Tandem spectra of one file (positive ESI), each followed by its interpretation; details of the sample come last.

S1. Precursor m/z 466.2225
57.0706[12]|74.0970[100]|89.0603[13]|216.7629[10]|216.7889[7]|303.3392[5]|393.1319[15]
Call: Ion C27H32NO6+, likely [M+H]+ of C27H31NO6; structure open. This scan alone may not settle the call. Confidence 0.83. Observed at 10.2 min.
Fragment ions: 57.0706: C4H9+; 74.0970: C4H12N+

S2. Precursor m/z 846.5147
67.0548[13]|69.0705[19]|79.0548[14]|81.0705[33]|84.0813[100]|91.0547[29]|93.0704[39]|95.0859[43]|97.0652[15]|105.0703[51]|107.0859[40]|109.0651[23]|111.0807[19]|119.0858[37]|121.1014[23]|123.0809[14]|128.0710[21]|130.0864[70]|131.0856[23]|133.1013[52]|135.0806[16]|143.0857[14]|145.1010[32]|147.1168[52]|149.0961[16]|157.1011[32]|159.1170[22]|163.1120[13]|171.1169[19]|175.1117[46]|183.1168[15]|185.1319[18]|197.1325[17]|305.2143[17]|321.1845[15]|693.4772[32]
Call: Low-mass fragments fit 171.1169 C13H15+, 163.1120 C11H15O+, 159.1170 C12H15+, 157.1011 C12H13+, 149.0961 C10H13O+, 147.1168 C11H15+, 145.1010 C11H13+, 143.0857 C11H11+, 135.0806 C9H11O+, 133.1013 C10H13+, 131.0856 C10H11+, 130.0864 C6H12NO2+, 128.0710 C6H10NO2+, 123.0809 C8H11O+, 121.1014 C9H13+, 119.0858 C9H11+, 111.0807 C7H11O+, 109.0651 C7H9O+, 107.0859 C8H11+, 105.0703 C8H9+, 97.0652 C6H9O+, 95.0859 C7H11+, 93.0704 C7H9+, 91.0547 C7H7+, 84.0813 C5H10N+. Often a marker: 91.0547 (benzyl or tropylium), 84.0813 (lysine or pipecolate immonium); isomers are possible. Observed at 10.3 min.

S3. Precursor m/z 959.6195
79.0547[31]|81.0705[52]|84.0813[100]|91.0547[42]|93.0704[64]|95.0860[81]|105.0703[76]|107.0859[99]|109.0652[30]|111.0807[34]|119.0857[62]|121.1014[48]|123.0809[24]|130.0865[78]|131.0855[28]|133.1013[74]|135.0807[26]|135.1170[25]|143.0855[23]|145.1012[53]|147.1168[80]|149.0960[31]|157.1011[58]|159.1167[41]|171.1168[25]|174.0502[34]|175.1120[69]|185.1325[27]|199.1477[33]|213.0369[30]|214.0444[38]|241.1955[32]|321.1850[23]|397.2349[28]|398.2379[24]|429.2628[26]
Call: [M+NH4]+ of C53H83NO13; a weak lead is CCOC1CCC(CC(C)C2CC(=O)C(C)C=C(C)C(O)C(OC)C(=O)C(C)CC(C)C=CC=CC=C(C)C(OC)CC3CCC(C)C(O)(O3)C(=O)C(=O)N3CCCCC3C(=O)O2)CC1OC or something close to it. Confidence 0.53. Observed at 10.3 min.
Chance of each structure for C53H83NO13 [M+NH4]+: COC1CC2CCC(C)C(O)(O2)C(=O)C(=O)N2CCCCC2C(=O)OC(C(C)CC2CCC(OC)C(OC)C2)CC(=O)C(C)C=C(C)C(OC)C(OC)C(=O)C(C)CC(C)C=CC=CC=C1C 5%; COC1CC(CC(C)C2CC(=O)C(C)C=C(C)C(O)C(OC)C(=O)C(C)CC(C)C=CC=CC=C(C)C(OC(C)C)CC3CCC(C)C(O)(O3)C(=O)C(=O)N3CCCCC3C(=O)O2)CCC1O 5%; COC1CC(CC(C)C2CC(=O)C(C)C=C(C)C(O)C(OC)C(=O)C(C)CC(C)C=CC=CC=C(C)C(C)CC3CCC(C)C(O)(O3)C(=O)C(=O)N3CCCCC3C(=O)O2)CCC1OCCO 4%; CCOC1CCC(CC(C)C2CC(=O)C(C)C=C(C)C(O)C(OC)C(=O)C(C)CC(C)C=CC=CC=C(C)C(OC)CC3CCC(C)C(O)(O3)C(=O)C(=O)N3CCCCC3C(=O)O2)CC1OC 4%; not listed 82%
Fragment ions: 79.0547: C6H7+; 81.0705: C6H9+; 84.0813: C5H10N+; 91.0547: C7H7+; 93.0704: C7H9+; 95.0860: C7H11+; 105.0703: C8H9+; 107.0859: C8H11+; 109.0652: C7H9O+; 111.0807: C7H11O+; 119.0857: C9H11+; 121.1014: C9H13+; 123.0809: C8H11O+; 130.0865: C6H12NO2+; 131.0855: C10H11+; 133.1013: C10H13+; 135.0807: C9H11O+; 135.1170: C10H15+; 143.0855: C11H11+; 145.1012: C11H13+; 147.1168: C11H15+; 149.0960: C10H13O+; 157.1011: C12H13+; 159.1167: C12H15+; 171.1168: C13H15+; 175.1120: C12H15O+; 185.1325: C14H17+; 199.1477: C15H19+; 241.1955: C18H25+; 321.1850: C22H25O2+; 397.2349: C20H33N2O6+; 398.2379: C17H36NO9+

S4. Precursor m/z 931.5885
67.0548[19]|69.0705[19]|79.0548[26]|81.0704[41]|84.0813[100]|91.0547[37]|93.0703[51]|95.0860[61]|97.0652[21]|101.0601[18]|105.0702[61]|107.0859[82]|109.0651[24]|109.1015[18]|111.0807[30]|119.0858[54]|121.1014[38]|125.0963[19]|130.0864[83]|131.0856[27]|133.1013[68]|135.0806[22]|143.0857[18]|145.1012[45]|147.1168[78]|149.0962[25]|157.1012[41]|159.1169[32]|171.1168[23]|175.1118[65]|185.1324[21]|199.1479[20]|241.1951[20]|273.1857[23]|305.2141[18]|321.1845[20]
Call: Likely Rapamycin, COC1CC2CCC(C)C(O)(O2)C(=O)C(=O)N2CCCCC2C(=O)OC(C(C)CC2CCC(O)C(OC)C2)CC(=O)C(C)C=C(C)C(O)C(OC)C(=O)C(C)CC(C)C=CC=CC=C1C (C51H79NO13, [M+NH4]+). Confidence 0.78. Observed at 10.3 min.
Chance of each structure for C51H79NO13 [M+NH4]+: Rapamycin, COC1CC2CCC(C)C(O)(O2)C(=O)C(=O)N2CCCCC2C(=O)OC(C(C)CC2CCC(O)C(OC)C2)CC(=O)C(C)C=C(C)C(O)C(OC)C(=O)C(C)CC(C)C=CC=CC=C1C 78%; Seco Rapamycin, COC(CC1CCC(C)C(O)(C(=O)C(=O)N2CCCCC2C(=O)O)O1)C(C)=CC=CC=CC(C)CC(C)C(=O)C(OC)C(O)C(C)=CC(C)C(=O)C=CC(C)CC1CCC(O)C(OC)C1 4%; not listed 18%
Fragment ions: 67.0548: C5H7+; 69.0705: C5H9+; 79.0548: C6H7+; 81.0704: C6H9+; 84.0813: C5H10N+ tetrahydropyridinium (piperidine type); 91.0547: C7H7+; 93.0703: C7H9+; 95.0860: C7H11+; 97.0652: C6H9O+; 101.0601: C5H9O2+; 105.0702: C8H9+; 107.0859: C8H11+; 109.0651: C7H9O+; 109.1015: C8H13+; 111.0807: C7H11O+; 119.0858: C9H11+; 121.1014: C9H13+; 125.0963: C8H13O+; 130.0864: C6H12NO2+; 131.0856: C10H11+; 133.1013: C10H13+; 135.0806: C9H11O+; 143.0857: C11H11+; 145.1012: C11H13+; 147.1168: C11H15+; 149.0962: C10H13O+; 157.1012: C12H13+; 159.1169: C12H15+; 171.1168: C13H15+; 175.1118: C12H15O+; 185.1324: C14H17+; 199.1479: C15H19+; 241.1951: C18H25+; 273.1857: C18H25O2+; 305.2141: C22H27N+•; 321.1845: C22H25O2+

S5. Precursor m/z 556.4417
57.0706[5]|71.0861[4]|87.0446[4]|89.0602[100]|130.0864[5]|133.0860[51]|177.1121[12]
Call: [M+NH4]+ of C28H58O9; a weak lead is Octaethylene glycol monododecyl ether, CCCCCCCCCCCCOCCOCCOCCOCCOCCOCCOCCOCCO or something close to it. Confidence 0.55. Observed at 10.4 min.
Chance of each structure for C28H58O9 [M+NH4]+: Octaethylene glycol monododecyl ether, CCCCCCCCCCCCOCCOCCOCCOCCOCCOCCOCCOCCO 55%; not listed 45%
Fragment ions: 57.0706: C4H9+; 71.0861: C5H11+; 87.0446: C4H7O2+; 89.0602: C4H9O2+; 133.0860: C6H13O3+; 177.1121: C8H17O4+

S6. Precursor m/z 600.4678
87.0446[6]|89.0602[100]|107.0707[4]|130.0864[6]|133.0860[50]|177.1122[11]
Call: [M+NH4]+ of C30H62O10; probably Polidocanol, CCCCCCCCCCCCOCCOCCOCCOCCOCCOCCOCCOCCOCCO or a near isomer. Likely class: Organooxygen compounds. Confidence 0.86. Observed at 10.4 min.
Chance of each structure for C30H62O10 [M+NH4]+: Polidocanol, CCCCCCCCCCCCOCCOCCOCCOCCOCCOCCOCCOCCOCCO 86%; not listed 14%
Fragment ions: 87.0446: C4H7O2+; 89.0602: C4H9O2+; 107.0707: C4H11O3+; 133.0860: C6H13O3+; 177.1122: C8H17O4+

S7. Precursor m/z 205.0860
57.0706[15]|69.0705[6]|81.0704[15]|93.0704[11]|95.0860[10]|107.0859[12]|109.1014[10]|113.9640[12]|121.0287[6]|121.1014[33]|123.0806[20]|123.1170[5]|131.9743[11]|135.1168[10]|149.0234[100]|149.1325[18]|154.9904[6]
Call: Tentatively Monobutyl phthalate, CCCCOC(=O)c1ccccc1C(=O)O (C12H14O4, [M+H-H2O]+). Confidence 0.55. Observed at 10.3 min.
Chance of each structure for C12H14O4 [M+H-H2O]+: Monobutyl phthalate, CCCCOC(=O)c1ccccc1C(=O)O 55%; not listed 45%
Fragment ions: 57.0706: C4H9+ (C8H4O3 lost); 69.0705: C5H9+ (C7H4O3 lost); 81.0704: C6H9+ (C6H4O3 lost); 93.0704: C7H9+ (C5H4O3 lost); 107.0859: C8H11+ (C4H2O3 lost); 121.0287: C7H5O2+ (C5H8O lost); 121.1014: C9H13+ (C3O3 lost); 123.0806: C8H11O+ (C4H2O2 lost); 149.0234: C8H5O3+ (C4H8 lost)

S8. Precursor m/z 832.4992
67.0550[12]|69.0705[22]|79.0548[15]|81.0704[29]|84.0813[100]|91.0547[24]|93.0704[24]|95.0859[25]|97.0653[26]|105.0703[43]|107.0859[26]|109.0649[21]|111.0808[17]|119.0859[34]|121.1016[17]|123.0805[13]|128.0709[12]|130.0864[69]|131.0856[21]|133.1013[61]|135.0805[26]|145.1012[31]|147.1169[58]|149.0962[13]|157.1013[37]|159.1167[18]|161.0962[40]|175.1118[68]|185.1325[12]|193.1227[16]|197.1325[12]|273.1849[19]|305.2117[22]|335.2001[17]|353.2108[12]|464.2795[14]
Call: Low-mass fragments fit 159.1167 C12H15+, 157.1013 C12H13+, 149.0962 C10H13O+, 147.1169 C11H15+, 145.1012 C11H13+, 135.0805 C9H11O+, 133.1013 C10H13+, 131.0856 C10H11+, 130.0864 C6H12NO2+, 128.0709 C6H10NO2+, 123.0805 C8H11O+, 121.1016 C9H13+, 119.0859 C9H11+, 111.0808 C7H11O+, 109.0649 C7H9O+, 107.0859 C8H11+, 105.0703 C8H9+, 97.0653 C6H9O+, 95.0859 C7H11+, 93.0704 C7H9+, 91.0547 C7H7+, 84.0813 C5H10N+, 81.0704 C6H9+, 79.0548 C6H7+. Often a marker: 91.0547 (benzyl or tropylium), 84.0813 (lysine or pipecolate immonium); isomers are possible. Observed at 10.3 min.

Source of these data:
MS platform: Q Exactive HF
Preparation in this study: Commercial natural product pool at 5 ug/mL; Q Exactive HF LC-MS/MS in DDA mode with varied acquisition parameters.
Method: DDA, AGC target 1E6
Material: commercial natural products pool
Dose: 5 ug/mL
Dataset: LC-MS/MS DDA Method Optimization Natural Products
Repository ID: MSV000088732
